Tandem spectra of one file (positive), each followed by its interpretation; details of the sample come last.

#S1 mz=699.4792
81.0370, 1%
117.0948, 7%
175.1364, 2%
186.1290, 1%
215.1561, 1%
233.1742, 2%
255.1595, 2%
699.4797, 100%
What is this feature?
Likely siloxane background ion. A better scan would help confirm this. Confidence 0.79. Elutes at 7.4 min.

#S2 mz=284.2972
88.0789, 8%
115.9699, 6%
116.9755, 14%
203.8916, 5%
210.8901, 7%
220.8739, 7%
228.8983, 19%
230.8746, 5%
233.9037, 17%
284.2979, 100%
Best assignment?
Likely inorganic or metal-containing ion. A better scan would help confirm this. Confidence 0.77. Elutes at 7.5 min.

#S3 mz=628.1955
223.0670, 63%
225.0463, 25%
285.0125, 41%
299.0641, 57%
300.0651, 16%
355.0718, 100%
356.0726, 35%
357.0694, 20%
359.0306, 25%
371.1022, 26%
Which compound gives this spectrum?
Likely siloxane background ion. Confidence 0.95. Elutes at 7.6 min.

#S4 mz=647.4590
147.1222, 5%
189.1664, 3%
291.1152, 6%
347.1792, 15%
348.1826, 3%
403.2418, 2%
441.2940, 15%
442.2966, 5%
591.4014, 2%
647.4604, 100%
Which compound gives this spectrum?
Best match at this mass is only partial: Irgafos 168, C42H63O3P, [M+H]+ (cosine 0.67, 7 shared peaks). Elutes at 7.7 min.

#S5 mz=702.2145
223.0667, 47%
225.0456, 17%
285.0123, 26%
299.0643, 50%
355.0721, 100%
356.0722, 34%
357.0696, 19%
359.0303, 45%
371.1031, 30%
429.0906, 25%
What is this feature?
Likely siloxane background ion. Confidence 0.95. Elutes at 8.1 min.

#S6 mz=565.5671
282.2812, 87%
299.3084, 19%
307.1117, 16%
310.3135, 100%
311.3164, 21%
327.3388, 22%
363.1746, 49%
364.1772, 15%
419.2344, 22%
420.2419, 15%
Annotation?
Tentative composition C36H73N2O2+. A better scan would help confirm this. Elutes at 8.3 min.

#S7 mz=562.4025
282.2828, 56%
307.1138, 31%
310.3130, 66% <C20H40NO+>
363.1747, 100% <C20H28O4P+ loss of C13H29N>
364.1821, 21%
419.2351, 61% <C24H36O4P+ loss of C9H21N>
420.2377, 15%
475.2982, 28% <C28H44O4P+ loss of C5H13N>
559.3848, 25%
560.3835, 16%
Annotation?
Tentative composition C33H57NO4P+. Confidence 0.70. Elutes at 8.3 min.

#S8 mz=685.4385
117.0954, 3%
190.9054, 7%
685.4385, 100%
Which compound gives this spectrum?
Ion formula C42H63NaO4P+; adduct and structure open. This ion alone may not settle the call. Elutes at 8.3 min.

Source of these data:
Organism: Staphylococcus aureus
Mass spectrometer: maXis
Preparation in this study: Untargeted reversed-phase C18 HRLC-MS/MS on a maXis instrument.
Study design: Untargeted metabolomics of Staphylococcus aureus grown in cation-adjusted Mueller-Hinton broth (CA-MHB) as part of an antimicrobial resistance metabolomics project.
Method: RP-C18 untargeted HRLC-MS/MS, maXis
Medium: CA-MHB
Title: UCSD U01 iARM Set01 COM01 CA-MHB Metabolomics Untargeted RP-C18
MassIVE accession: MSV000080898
